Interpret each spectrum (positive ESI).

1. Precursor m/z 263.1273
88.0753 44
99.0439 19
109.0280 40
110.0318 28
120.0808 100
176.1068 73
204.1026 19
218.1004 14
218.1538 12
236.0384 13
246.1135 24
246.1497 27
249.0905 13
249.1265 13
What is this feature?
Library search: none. Formula: undetermined. Small ions: 120.0808 C8H10N+, 109.0280 C6H5O2+, 99.0439 C5H7O2+, 88.0753 C4H10NO+. Commonly read as 120.0808 (phenylalanine immonium), though other structures fit. It comes off at 570 s.

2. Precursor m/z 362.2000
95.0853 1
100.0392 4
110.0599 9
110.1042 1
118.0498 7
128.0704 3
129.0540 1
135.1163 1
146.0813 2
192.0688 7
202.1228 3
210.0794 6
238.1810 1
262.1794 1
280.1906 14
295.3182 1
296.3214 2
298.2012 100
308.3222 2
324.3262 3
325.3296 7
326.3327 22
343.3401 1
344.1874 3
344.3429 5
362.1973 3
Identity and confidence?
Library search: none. Tentative formulas, best first: C17H32NO5S+ (score 0.46, explains 66%). Small ions: 118.0498 C4H8NO3+, 110.0599 C6H8NO+. It comes off at 573 s.

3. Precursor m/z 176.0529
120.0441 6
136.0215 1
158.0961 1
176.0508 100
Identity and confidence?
Best ion formula, uncertain: C10H10NS+. This scan alone may not settle the call. It comes off at 574 s.

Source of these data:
Source given for the study: environmental samples
MS platform: Q Exactive
Preparation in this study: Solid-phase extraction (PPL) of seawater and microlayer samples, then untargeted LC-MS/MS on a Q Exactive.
Material: dissolved organic matter
Extract: solid-phase extraction (PPL)
Setting: seaspray mesocosm
Study: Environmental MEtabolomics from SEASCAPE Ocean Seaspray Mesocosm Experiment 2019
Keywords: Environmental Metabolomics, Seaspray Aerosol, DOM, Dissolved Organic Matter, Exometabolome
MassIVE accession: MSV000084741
